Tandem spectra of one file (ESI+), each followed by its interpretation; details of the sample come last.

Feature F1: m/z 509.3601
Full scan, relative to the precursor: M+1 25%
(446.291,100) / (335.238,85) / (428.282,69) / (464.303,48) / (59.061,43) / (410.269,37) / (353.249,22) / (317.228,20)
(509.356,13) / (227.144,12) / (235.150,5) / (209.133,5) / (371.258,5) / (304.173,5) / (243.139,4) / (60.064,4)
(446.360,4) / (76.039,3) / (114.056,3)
Ion C28H49N2O6+, likely [M+NH4]+ of C28H45NO6; structure open. A better scan would help confirm this. RT 348 s. Energy setting: 30.
Fragment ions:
- 509.356 = C28H49N2O6+ precursor
- 446.291 = C26H40NO5+ loss of C2H9NO
- 428.282 = C26H38NO4+ loss of C2H11NO2
- 410.269 = C26H36NO3+ loss of C2H13NO3
- 243.139 = C16H19O2+
- 227.144 = C16H19O+
- 209.133 = C16H17+
- 59.061 = C2H7N2+
Possible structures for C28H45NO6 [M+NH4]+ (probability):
- 0.16 CC(CCC(=O)NCCCC(=O)O)C1CCC2C3C(O)CC4CC(O)CCC4(C)C3CC(=O)C12C (in silico)
- 0.84 other

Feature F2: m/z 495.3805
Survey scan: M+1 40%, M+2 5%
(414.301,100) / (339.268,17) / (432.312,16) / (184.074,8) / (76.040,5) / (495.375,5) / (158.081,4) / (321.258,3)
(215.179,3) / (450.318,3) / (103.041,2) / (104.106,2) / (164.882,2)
Ion C28H51N2O5+, likely [M+NH4]+ of C28H47NO5; structure open. Class: Steroids and steroid derivatives. RT 348 s. Energy setting: 30.
Fragment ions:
- 495.375 = C28H51N2O5+ precursor
- 432.312 = C26H42NO4+ loss of C2H9NO
- 414.301 = C26H40NO3+ loss of C2H11NO2
- 76.040 = C2H6NO2+
Possible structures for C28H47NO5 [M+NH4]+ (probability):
- 0.06 CCOC(=O)CNC(=O)CCC(C)C1CCC2C3CCC4CC(O)CCC4(C)C3CC(O)C12C
- 0.06 CCOC(=O)CNC(=O)CCC(C)C1CCC2C3C(O)CC4CC(O)CCC4(C)C3CCC12C
- 0.03 CCOC1CCC2(C)C(C1)CC(O)C1C2CCC2(C)C(C(C)CCC(=O)NCC(=O)O)CCC12 (in silico)
- 0.85 other

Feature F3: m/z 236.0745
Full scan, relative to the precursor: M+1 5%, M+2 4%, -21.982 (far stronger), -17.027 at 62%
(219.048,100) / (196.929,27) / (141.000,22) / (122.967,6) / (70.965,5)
Best ion formula, uncertain: C12H14NO2S+. RT 349 s. Energy setting: 30.
Fragment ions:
- 219.048 = C12H11O2S+ loss of NH3
- 141.000 = C6H5O2S+ loss of C6H9N

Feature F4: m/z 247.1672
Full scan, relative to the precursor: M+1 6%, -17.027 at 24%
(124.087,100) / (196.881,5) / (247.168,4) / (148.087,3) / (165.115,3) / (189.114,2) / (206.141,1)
Best ion formula, uncertain: C12H19N6+. RT 351 s. Energy setting: 30.
Fragment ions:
- 247.168 = C12H19N6+ precursor
- 124.087 = C6H10N3+

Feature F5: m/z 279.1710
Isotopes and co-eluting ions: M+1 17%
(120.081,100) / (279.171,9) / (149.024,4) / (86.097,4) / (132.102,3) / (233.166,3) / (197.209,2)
[M+H]+ of C15H22N2O3; a weak lead is H-Phe-Leu-OH, CC(C)CC(NC(=O)C(N)Cc1ccccc1)C(=O)O or something close to it. RT 351 s. Energy setting: 30.
Fragment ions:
- 279.171 = C15H23N2O3+ precursor
- 149.024 = C8H5O3+
- 120.081 = C8H10N+

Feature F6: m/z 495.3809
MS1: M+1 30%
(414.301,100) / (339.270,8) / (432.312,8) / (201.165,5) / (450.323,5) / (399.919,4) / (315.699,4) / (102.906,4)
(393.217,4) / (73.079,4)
Ion C28H51N2O5+, likely [M+NH4]+ of C28H47NO5; structure open. Class: Steroids and steroid derivatives. RT 352 s. Energy setting: 30.
Fragment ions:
- 450.323 = C26H44NO5+ loss of C2H7N
- 432.312 = C26H42NO4+ loss of C2H9NO
- 414.301 = C26H40NO3+ loss of C2H11NO2
- 201.165 = C15H21+
Possible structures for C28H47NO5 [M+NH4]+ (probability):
- 0.06 CCOC(=O)CNC(=O)CCC(C)C1CCC2C3CCC4CC(O)CCC4(C)C3CC(O)C12C
- 0.06 CCOC(=O)CNC(=O)CCC(C)C1CCC2C3C(O)CC4CC(O)CCC4(C)C3CCC12C
- 0.03 CCOC1CCC2(C)C(C1)CC(O)C1C2CCC2(C)C(C(C)CCC(=O)NCC(=O)O)CCC12 (in silico)
- 0.85 other

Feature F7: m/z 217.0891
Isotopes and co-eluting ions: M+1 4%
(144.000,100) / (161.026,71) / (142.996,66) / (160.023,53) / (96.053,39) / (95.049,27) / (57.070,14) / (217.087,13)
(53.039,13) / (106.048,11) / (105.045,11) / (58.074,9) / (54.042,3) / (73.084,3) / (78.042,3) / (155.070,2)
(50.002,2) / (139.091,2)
Likely magnesium adduct ion: MgC4H16N3O4Na+. RT 352 s. Energy setting: 30.

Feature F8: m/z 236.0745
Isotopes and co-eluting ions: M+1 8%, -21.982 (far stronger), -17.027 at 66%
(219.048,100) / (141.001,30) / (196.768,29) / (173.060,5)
Best ion formula, uncertain: C12H14NO2S+. RT 352 s. Energy setting: 30.
Fragment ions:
- 219.048 = C12H11O2S+ loss of NH3
- 173.060 = C11H9O2+ loss of CH5NS
- 141.001 = C6H5O2S+ loss of C6H9N

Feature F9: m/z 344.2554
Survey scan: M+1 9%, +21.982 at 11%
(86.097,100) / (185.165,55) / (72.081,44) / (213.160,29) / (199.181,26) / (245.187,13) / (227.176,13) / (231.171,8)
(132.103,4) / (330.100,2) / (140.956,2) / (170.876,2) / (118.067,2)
[M+H]+ of C17H33N3O4; a weak lead is Val-Leu-Ile, CCC(C)C(NC(=O)C(CC(C)C)NC(=O)C(N)C(C)C)C(=O)O or something close to it. Class: Polypeptides. RT 353 s. Energy setting: 30.
Fragment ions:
- 245.187 = C12H25N2O3+ loss of C5H9NO
- 231.171 = C11H23N2O3+
- 227.176 = C12H23N2O2+
- 213.160 = C11H21N2O2+
- 199.181 = C11H23N2O+
- 185.165 = C10H21N2O+
- 86.097 = C5H12N+
- 72.081 = C4H10N+

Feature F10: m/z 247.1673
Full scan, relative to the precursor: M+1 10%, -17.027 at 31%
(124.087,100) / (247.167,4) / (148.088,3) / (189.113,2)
Best ion formula, uncertain: C12H19N6+. RT 354 s. Energy setting: 30.
Fragment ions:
- 247.167 = C12H19N6+ precursor
- 124.087 = C6H10N3+

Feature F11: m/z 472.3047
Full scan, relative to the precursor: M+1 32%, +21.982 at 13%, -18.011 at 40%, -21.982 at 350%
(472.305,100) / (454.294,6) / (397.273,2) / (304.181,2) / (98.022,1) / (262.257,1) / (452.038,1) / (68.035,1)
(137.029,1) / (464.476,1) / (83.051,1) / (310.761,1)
[M+Na]+ of C26H43NO5; a weak lead is glycodeoxycholic acid, CC(CCC(=O)NCC(=O)O)C1CCC2C3CCC4CC(O)CCC4(C)C3CC(O)C12C or something close to it. Class: Steroids and steroid derivatives. RT 354 s. Energy setting: 30.
Fragment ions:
- 472.305 = C26H43NNaO5+ precursor
- 454.294 = C26H41NNaO4+ loss of H2O
- 397.273 = C24H38NaO3+ loss of C2H5NO2
- 98.022 = C2H5NNaO2+
Possible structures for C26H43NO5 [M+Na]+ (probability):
- 0.46 glycodeoxycholic acid, CC(CCC(=O)NCC(=O)O)C1CCC2C3CCC4CC(O)CCC4(C)C3CC(O)C12C
- 0.07 Glycohyodeoxycholic acid, CC(CCC(=O)NCC(=O)O)C1CCC2C3CC(O)C4CC(O)CCC4(C)C3CCC12C
- 0.03 Glycoursodeoxycholic acid, CC(CCC(=O)NCC(=O)O)C1CCC2C3C(O)CC4CC(O)CCC4(C)C3CCC12C
- 0.44 other

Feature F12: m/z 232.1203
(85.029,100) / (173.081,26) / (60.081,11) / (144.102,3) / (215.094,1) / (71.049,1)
Ion C10H18NO5+, likely [M+H]+ of C10H17NO5; structure open. The spectrum may be mixed. RT 355 s. Energy setting: 30.
Fragment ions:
- 173.081 = C8H13O4+ loss of C2H5NO
- 85.029 = C4H5O2+
- 60.081 = C3H10N+

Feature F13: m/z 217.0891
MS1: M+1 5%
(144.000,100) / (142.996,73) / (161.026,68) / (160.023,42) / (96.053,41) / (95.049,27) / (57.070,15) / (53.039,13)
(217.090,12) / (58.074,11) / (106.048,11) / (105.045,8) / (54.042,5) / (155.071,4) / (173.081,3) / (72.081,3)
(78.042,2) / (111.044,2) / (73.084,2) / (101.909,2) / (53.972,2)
Likely magnesium adduct ion: MgC4H16N3O4Na+. RT 355 s. Energy setting: 30.

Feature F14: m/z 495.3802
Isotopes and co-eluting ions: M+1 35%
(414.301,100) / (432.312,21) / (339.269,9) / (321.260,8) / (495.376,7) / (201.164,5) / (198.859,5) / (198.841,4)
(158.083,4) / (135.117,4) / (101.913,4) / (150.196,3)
Ion C28H51N2O5+, likely [M+NH4]+ of C28H47NO5; structure open. Class: Steroids and steroid derivatives. RT 355 s. Energy setting: 30.
Fragment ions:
- 495.376 = C28H51N2O5+ precursor
- 432.312 = C26H42NO4+ loss of C2H9NO
- 414.301 = C26H40NO3+ loss of C2H11NO2
- 201.164 = C15H21+
Possible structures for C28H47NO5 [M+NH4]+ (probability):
- 0.06 CCOC(=O)CNC(=O)CCC(C)C1CCC2C3CCC4CC(O)CCC4(C)C3CC(O)C12C
- 0.06 CCOC(=O)CNC(=O)CCC(C)C1CCC2C3C(O)CC4CC(O)CCC4(C)C3CCC12C
- 0.03 CCOC1CCC2(C)C(C1)CC(O)C1C2CCC2(C)C(C(C)CCC(=O)NCC(=O)O)CCC12 (in silico)
- 0.85 other

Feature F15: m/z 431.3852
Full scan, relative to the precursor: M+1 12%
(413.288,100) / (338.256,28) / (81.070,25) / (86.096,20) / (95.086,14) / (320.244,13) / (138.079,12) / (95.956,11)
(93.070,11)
Small ions: 95.086 C7H11+, 93.070 C7H9+, 86.096 C5H12N+, 81.070 C6H9+. Often a marker: 86.096 (leucine or isoleucine immonium); isomers are possible. RT 357 s. Energy setting: 30.

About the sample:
Sample origin: Homo sapiens
Acquired on: Thermo Q Exactive Plus Orbitrap
Material: jejunum lumen supernatant
Method: HILIC, positive mode
Time: time point 17
Run details: factor: Time point 17
Study: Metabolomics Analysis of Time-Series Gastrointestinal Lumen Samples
